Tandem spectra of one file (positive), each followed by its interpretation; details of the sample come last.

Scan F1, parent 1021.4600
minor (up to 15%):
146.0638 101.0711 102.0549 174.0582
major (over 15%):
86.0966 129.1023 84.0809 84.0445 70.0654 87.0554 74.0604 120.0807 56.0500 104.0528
Small ions: 129.1023 C6H13N2O+, 120.0807 C8H10N+, 102.0549 C4H8NO2+, 101.0711 C4H9N2O+, 87.0554 C3H7N2O+, 86.0966 C5H12N+, 84.0809 C5H10N+, 84.0445 C4H6NO+, 74.0604 C3H8NO+, 70.0654 C4H8N+, 56.0500 C3H6N+. No formula scored well. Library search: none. Retention time: 12.0 min.

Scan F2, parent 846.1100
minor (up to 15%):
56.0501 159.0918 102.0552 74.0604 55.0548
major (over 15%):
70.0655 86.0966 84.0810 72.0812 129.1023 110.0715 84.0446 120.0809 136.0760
Small ions: 159.0918 C10H11N2+, 136.0760 C8H10NO+, 129.1023 C6H13N2O+, 120.0809 C8H10N+, 110.0715 C5H8N3+, 102.0552 C4H8NO2+, 86.0966 C5H12N+, 84.0810 C5H10N+, 84.0446 C4H6NO+, 74.0604 C3H8NO+, 72.0812 C4H10N+, 70.0655 C4H8N+, 56.0501 C3H6N+, 55.0548 C4H7+. No formula scored well. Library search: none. Retention time: 4.5 min.

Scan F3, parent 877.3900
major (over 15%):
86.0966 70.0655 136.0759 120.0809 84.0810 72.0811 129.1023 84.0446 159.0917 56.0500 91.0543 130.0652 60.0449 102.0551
Small ions: 159.0917 C10H11N2+, 136.0759 C8H10NO+, 130.0652 C9H8N+, 129.1023 C6H13N2O+, 120.0809 C8H10N+, 102.0551 C4H8NO2+, 91.0543 C7H7+, 86.0966 C5H12N+, 84.0810 C5H10N+, 84.0446 C4H6NO+, 72.0811 C4H10N+, 70.0655 C4H8N+, 60.0449 C2H6NO+, 56.0500 C3H6N+. No formula scored well. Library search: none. Retention time: 4.7 min.

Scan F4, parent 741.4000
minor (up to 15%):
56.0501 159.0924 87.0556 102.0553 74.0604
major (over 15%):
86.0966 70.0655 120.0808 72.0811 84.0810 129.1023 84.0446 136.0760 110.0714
Small ions: 136.0760 C8H10NO+, 129.1023 C6H13N2O+, 120.0808 C8H10N+, 110.0714 C5H8N3+, 102.0553 C4H8NO2+, 87.0556 C3H7N2O+, 86.0966 C5H12N+, 84.0810 C5H10N+, 84.0446 C4H6NO+, 74.0604 C3H8NO+, 72.0811 C4H10N+, 70.0655 C4H8N+, 56.0501 C3H6N+. No formula scored well. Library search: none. Retention time: 5.3 min.

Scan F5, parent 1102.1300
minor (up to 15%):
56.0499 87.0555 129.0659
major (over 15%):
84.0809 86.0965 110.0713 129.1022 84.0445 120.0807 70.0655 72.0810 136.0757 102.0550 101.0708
Small ions: 136.0757 C8H10NO+, 129.1022 C6H13N2O+, 129.0659 C5H9N2O2+, 120.0807 C8H10N+, 110.0713 C5H8N3+, 102.0550 C4H8NO2+, 101.0708 C4H9N2O+, 87.0555 C3H7N2O+, 86.0965 C5H12N+, 84.0809 C5H10N+, 84.0445 C4H6NO+, 72.0810 C4H10N+, 70.0655 C4H8N+, 56.0499 C3H6N+. No formula scored well. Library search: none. Retention time: 4.4 min.

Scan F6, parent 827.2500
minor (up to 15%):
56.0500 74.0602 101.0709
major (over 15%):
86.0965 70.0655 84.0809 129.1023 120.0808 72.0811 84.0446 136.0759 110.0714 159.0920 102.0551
Small ions: 159.0920 C10H11N2+, 136.0759 C8H10NO+, 129.1023 C6H13N2O+, 120.0808 C8H10N+, 110.0714 C5H8N3+, 102.0551 C4H8NO2+, 101.0709 C4H9N2O+, 86.0965 C5H12N+, 84.0809 C5H10N+, 84.0446 C4H6NO+, 74.0602 C3H8NO+, 72.0811 C4H10N+, 70.0655 C4H8N+, 56.0500 C3H6N+. No formula scored well. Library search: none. Retention time: 4.4 min.

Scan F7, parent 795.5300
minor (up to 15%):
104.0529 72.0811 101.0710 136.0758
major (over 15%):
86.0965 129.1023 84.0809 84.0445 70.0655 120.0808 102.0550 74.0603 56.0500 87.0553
Small ions: 136.0758 C8H10NO+, 129.1023 C6H13N2O+, 120.0808 C8H10N+, 102.0550 C4H8NO2+, 101.0710 C4H9N2O+, 87.0553 C3H7N2O+, 86.0965 C5H12N+, 84.0809 C5H10N+, 84.0445 C4H6NO+, 74.0603 C3H8NO+, 72.0811 C4H10N+, 70.0655 C4H8N+, 56.0500 C3H6N+. No formula scored well. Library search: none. Retention time: 4.0 min.

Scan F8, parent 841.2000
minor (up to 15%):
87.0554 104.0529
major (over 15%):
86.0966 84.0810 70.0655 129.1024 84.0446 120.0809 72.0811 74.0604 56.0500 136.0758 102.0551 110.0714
Small ions: 136.0758 C8H10NO+, 129.1024 C6H13N2O+, 120.0809 C8H10N+, 110.0714 C5H8N3+, 102.0551 C4H8NO2+, 87.0554 C3H7N2O+, 86.0966 C5H12N+, 84.0810 C5H10N+, 84.0446 C4H6NO+, 74.0604 C3H8NO+, 72.0811 C4H10N+, 70.0655 C4H8N+, 56.0500 C3H6N+. No formula scored well. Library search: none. Retention time: 4.8 min.

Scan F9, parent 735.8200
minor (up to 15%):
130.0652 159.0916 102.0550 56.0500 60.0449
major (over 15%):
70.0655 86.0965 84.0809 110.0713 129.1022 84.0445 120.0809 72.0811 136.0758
Small ions: 159.0916 C10H11N2+, 136.0758 C8H10NO+, 130.0652 C9H8N+, 129.1022 C6H13N2O+, 120.0809 C8H10N+, 110.0713 C5H8N3+, 102.0550 C4H8NO2+, 86.0965 C5H12N+, 84.0809 C5H10N+, 84.0445 C4H6NO+, 72.0811 C4H10N+, 70.0655 C4H8N+, 60.0449 C2H6NO+, 56.0500 C3H6N+. No formula scored well. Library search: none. Retention time: 4.5 min.

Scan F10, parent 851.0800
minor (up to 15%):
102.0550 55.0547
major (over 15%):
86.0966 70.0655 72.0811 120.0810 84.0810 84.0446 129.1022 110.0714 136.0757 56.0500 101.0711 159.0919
Small ions: 159.0919 C10H11N2+, 136.0757 C8H10NO+, 129.1022 C6H13N2O+, 120.0810 C8H10N+, 110.0714 C5H8N3+, 102.0550 C4H8NO2+, 101.0711 C4H9N2O+, 86.0966 C5H12N+, 84.0810 C5H10N+, 84.0446 C4H6NO+, 72.0811 C4H10N+, 70.0655 C4H8N+, 56.0500 C3H6N+, 55.0547 C4H7+. No formula scored well. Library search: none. Retention time: 4.8 min.

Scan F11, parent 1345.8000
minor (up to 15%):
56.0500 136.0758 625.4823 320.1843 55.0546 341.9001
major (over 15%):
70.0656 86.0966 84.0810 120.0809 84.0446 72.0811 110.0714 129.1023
Small ions: 136.0758 C8H10NO+, 129.1023 C6H13N2O+, 120.0809 C8H10N+, 110.0714 C5H8N3+, 86.0966 C5H12N+, 84.0810 C5H10N+, 84.0446 C4H6NO+, 72.0811 C4H10N+, 70.0656 C4H8N+, 56.0500 C3H6N+, 55.0546 C4H7+. No formula scored well. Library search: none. Retention time: 4.8 min.

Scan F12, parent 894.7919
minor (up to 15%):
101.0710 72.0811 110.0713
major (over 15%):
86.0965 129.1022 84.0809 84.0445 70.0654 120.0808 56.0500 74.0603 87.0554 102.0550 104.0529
Small ions: 129.1022 C6H13N2O+, 120.0808 C8H10N+, 110.0713 C5H8N3+, 102.0550 C4H8NO2+, 101.0710 C4H9N2O+, 87.0554 C3H7N2O+, 86.0965 C5H12N+, 84.0809 C5H10N+, 84.0445 C4H6NO+, 74.0603 C3H8NO+, 72.0811 C4H10N+, 70.0654 C4H8N+, 56.0500 C3H6N+. No formula scored well. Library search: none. Retention time: 4.0 min.

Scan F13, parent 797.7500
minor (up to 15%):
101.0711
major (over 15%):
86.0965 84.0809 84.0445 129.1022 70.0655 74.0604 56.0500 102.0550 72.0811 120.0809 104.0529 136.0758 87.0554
Small ions: 136.0758 C8H10NO+, 129.1022 C6H13N2O+, 120.0809 C8H10N+, 102.0550 C4H8NO2+, 101.0711 C4H9N2O+, 87.0554 C3H7N2O+, 86.0965 C5H12N+, 84.0809 C5H10N+, 84.0445 C4H6NO+, 74.0604 C3H8NO+, 72.0811 C4H10N+, 70.0655 C4H8N+, 56.0500 C3H6N+. No formula scored well. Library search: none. Retention time: 4.1 min.

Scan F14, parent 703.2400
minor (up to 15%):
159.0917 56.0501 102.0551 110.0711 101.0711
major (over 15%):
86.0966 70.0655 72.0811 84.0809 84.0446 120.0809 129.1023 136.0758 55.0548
Tentative formulas, best first: C26H43N2O20+ 0.52. If C26H43N2O20+: fragments: 159.0917 C10H11N2+, 136.0758 C8H10NO+, 129.1023 C6H13N2O+, 120.0809 C8H10N+, 102.0551 C4H8NO2+, 101.0711 C4H9N2O+, 86.0966 C5H12N+, 84.0809 C5H10N+, 84.0446 C4H6NO+, 72.0811 C4H10N+, 70.0655 C4H8N+, 56.0501 C3H6N+, 55.0548 C4H7+. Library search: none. Retention time: 4.6 min.

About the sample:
Sample origin: Mus musculus
MS platform: Q Exactive
Study design: Mice received a single intraperitoneal dose of ampicillin, vancomycin or PBS control, and gut and other organ samples were collected 1 or 6 days later. The study examines how antibiotics alter the metabolome across body sites. These plates cover gut samples.
Sample metadata: material: liver; method: reverse phase C18, positive ESI, Q Exactive; extract: methanol-water (1:1)
Study: ABX 3D Mouse Plates 1-16
Keywords: 3DMouse
